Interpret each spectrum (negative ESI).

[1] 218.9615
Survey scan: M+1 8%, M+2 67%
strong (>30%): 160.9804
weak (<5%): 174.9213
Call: Ion formula probably C8H5Cl2O3-. A better scan would help confirm this. Some main peaks are unassigned, so the spectrum may be mixed. RT 42.4 min. CE 35.

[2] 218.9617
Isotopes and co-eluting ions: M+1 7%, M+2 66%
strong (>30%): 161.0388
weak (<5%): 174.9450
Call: Ion formula probably C8H5Cl2O3-. A better scan would help confirm this. Some main peaks are unassigned, so the spectrum may be mixed. RT 42.3 min. CE 35.

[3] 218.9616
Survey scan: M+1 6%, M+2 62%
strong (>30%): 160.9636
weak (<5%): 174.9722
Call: Ion formula probably C8H5Cl2O3-. Some main peaks are unassigned, so the spectrum may be mixed. RT 42.5 min. CE 35.

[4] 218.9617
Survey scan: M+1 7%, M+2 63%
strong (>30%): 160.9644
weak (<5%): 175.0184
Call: Composition C8H5Cl2O3-; not identified further. Some main peaks are unassigned, so the spectrum may be mixed. RT 42.4 min. CE 35.

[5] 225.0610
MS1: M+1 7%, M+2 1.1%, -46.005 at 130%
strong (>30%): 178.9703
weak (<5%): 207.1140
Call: Ion formula probably C7H13O8-. Some main peaks are unassigned, so the spectrum may be mixed. RT 42.5 min. CE 35.

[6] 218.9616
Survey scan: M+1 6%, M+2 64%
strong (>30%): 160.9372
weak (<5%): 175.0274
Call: Ion formula probably C8H5Cl2O3-. Some main peaks are unassigned, so the spectrum may be mixed. RT 42.4 min. CE 35.

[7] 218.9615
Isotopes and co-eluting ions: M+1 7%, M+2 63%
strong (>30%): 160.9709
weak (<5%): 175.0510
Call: Ion formula probably C8H5Cl2O3-. Some main peaks are unassigned, so the spectrum may be mixed. RT 42.3 min. CE 35.

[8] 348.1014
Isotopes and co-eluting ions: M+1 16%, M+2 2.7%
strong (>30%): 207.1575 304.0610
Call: Ion formula probably C16H18N3O4S-. A better scan would help confirm this. Some main peaks are unassigned, so the spectrum may be mixed. RT 42.5 min. CE 35.

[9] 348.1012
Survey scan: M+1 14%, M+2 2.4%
strong (>30%): 207.0546 [C13H7N2O-] 304.0349
weak (<5%): 270.1357
Call: [M-H]- of C16H19N3O4S; a weak lead is Ampicillin, CC1(C)SC2C(NC(=O)C(N)c3ccccc3)C(=O)N2C1C(=O)O or something close to it. A better scan would help confirm this. Confidence 0.56. RT 42.4 min. CE 35.
Candidates for C16H19N3O4S [M-H]-, with the chance of each: Ampicillin, CC1(C)SC2C(NC(=O)C(N)c3ccccc3)C(=O)N2C1C(=O)O (0.56) | CC1(C)SC2CN(NC(=O)Cc3ccccc3)C(=O)N2C1C(=O)O (0.03) | CC1(C(=O)O)CSC2C(NC(=O)C(N)c3ccccc3)C(=O)N2C1 (0.03) | something else (0.38)

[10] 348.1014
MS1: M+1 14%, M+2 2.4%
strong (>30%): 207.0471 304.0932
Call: [M-H]- of C16H19N3O4S; a weak lead is Ampicillin, CC1(C)SC2C(NC(=O)C(N)c3ccccc3)C(=O)N2C1C(=O)O or something close to it. A better scan would help confirm this. Confidence 0.56. RT 42.3 min. CE 35.
Candidates for C16H19N3O4S [M-H]-, with the chance of each: Ampicillin, CC1(C)SC2C(NC(=O)C(N)c3ccccc3)C(=O)N2C1C(=O)O (0.56) | CC1(C)SC2CN(NC(=O)Cc3ccccc3)C(=O)N2C1C(=O)O (0.03) | CC1(C(=O)O)CSC2C(NC(=O)C(N)c3ccccc3)C(=O)N2C1 (0.03) | something else (0.38)

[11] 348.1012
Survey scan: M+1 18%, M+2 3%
strong (>30%): 207.0868 [C12H15OS-] 304.1404
Call: [M-H]- of C16H19N3O4S; a weak lead is Ampicillin, CC1(C)SC2C(NC(=O)C(N)c3ccccc3)C(=O)N2C1C(=O)O or something close to it. A better scan would help confirm this. Confidence 0.56. RT 42.3 min. CE 35.
Candidates for C16H19N3O4S [M-H]-, with the chance of each: Ampicillin, CC1(C)SC2C(NC(=O)C(N)c3ccccc3)C(=O)N2C1C(=O)O (0.56) | CC1(C)SC2CN(NC(=O)Cc3ccccc3)C(=O)N2C1C(=O)O (0.03) | CC1(C(=O)O)CSC2C(NC(=O)C(N)c3ccccc3)C(=O)N2C1 (0.03) | something else (0.38)

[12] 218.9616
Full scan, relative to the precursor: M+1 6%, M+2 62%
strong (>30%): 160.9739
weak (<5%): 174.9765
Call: Ion formula probably C8H5Cl2O3-. A better scan would help confirm this. Some main peaks are unassigned, so the spectrum may be mixed. RT 42.5 min. CE 35.

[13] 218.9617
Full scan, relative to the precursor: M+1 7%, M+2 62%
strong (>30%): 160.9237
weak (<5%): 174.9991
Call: Ion formula probably C8H5Cl2O3-. A better scan would help confirm this. Some main peaks are unassigned, so the spectrum may be mixed. RT 42.4 min. CE 35.

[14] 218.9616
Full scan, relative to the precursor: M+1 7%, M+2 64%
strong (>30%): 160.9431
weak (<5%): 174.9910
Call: Ion formula probably C8H5Cl2O3-. A better scan would help confirm this. Some main peaks are unassigned, so the spectrum may be mixed. RT 42.3 min. CE 35.

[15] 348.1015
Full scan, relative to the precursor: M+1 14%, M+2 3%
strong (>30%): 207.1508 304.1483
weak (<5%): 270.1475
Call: Ion formula probably C16H18N3O4S-. A better scan would help confirm this. Some main peaks are unassigned, so the spectrum may be mixed. RT 42.4 min. CE 35.

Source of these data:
Listed for the study as a whole: Jatropha curcas, blank sample
Acquired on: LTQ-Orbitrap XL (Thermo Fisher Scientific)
Sample: tissue: fruit; isolate: KDRI2022_SE15_JC0003; dev stage: stage 3; organism: Jatropha curcas
Title: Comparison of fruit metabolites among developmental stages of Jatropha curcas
